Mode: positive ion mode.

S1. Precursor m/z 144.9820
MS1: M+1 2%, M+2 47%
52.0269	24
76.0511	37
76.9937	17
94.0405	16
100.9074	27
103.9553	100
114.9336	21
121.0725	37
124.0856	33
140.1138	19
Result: Unknown. RT = 13.3 min Collision energy 15.

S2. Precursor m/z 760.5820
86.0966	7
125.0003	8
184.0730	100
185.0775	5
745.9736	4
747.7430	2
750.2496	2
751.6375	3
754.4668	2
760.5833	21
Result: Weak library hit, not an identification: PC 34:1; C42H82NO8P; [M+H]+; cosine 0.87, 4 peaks. The spectrum may be mixed. RT = 13.4 min Collision energy 15.

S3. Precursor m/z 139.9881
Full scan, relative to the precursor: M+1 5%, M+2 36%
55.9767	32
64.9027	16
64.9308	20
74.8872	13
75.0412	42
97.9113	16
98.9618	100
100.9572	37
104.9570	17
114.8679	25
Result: Reads as inorganic or metal-containing ion. This scan alone may not settle the call. RT = 13.5 min Collision energy 15.

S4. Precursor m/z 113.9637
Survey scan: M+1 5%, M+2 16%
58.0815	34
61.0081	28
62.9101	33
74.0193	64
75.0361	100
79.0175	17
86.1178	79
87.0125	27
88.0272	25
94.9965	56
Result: Unknown. RT = 13.6 min Collision energy 15.

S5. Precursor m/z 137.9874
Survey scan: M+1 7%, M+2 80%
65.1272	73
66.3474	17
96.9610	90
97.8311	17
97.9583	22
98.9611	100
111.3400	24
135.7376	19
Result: Reads as inorganic or metal-containing ion. This scan alone may not settle the call. RT = 13.7 min Collision energy 15.

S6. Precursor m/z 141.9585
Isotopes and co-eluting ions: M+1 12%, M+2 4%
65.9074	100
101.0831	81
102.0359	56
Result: Reads as inorganic or metal-containing ion. This scan alone may not settle the call. RT = 13.7 min Collision energy 15.

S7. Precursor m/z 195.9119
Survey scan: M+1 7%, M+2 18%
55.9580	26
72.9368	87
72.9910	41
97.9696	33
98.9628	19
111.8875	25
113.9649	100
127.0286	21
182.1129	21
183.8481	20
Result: Reads as inorganic or metal-containing ion. This scan alone may not settle the call. RT = 13.8 min Collision energy 15.

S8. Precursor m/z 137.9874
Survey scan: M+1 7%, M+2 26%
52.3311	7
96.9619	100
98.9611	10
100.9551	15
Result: Reads as inorganic or metal-containing ion. This scan alone may not settle the call. RT = 13.8 min Collision energy 15.

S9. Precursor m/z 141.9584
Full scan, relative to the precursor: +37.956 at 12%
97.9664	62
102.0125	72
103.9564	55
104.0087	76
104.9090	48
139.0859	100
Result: Reads as inorganic or metal-containing ion. This scan alone may not settle the call. RT = 13.9 min Collision energy 15.

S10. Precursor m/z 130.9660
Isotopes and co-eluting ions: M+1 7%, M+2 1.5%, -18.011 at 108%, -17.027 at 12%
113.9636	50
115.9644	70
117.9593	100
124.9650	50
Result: Reads as inorganic or metal-containing ion. This scan alone may not settle the call. RT = 13.9 min Collision energy 15.

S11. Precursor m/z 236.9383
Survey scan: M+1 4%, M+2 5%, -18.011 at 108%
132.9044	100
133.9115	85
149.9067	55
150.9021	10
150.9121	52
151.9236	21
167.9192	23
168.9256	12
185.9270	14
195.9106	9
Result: Reads as inorganic or metal-containing ion. RT = 13.9 min Collision energy 15.

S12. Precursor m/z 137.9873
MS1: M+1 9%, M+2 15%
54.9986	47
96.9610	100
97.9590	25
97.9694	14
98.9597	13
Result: Reads as inorganic or metal-containing ion. This scan alone may not settle the call. RT = 14.0 min Collision energy 15.

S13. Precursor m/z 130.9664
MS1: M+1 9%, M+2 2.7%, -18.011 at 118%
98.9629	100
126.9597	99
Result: Reads as inorganic or metal-containing ion. This scan alone may not settle the call. RT = 14.0 min Collision energy 15.

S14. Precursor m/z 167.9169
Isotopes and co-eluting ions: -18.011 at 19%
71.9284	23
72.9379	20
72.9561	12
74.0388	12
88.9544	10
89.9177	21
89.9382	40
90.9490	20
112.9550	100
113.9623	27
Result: Reads as inorganic or metal-containing ion. This scan alone may not settle the call. RT = 14.0 min Collision energy 15.

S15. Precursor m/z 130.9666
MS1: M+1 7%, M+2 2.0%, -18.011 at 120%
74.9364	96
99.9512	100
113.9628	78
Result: Reads as inorganic or metal-containing ion. This scan alone may not settle the call. RT = 14.1 min Collision energy 15.

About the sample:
MS platform: Waters SYNAPT G2-S
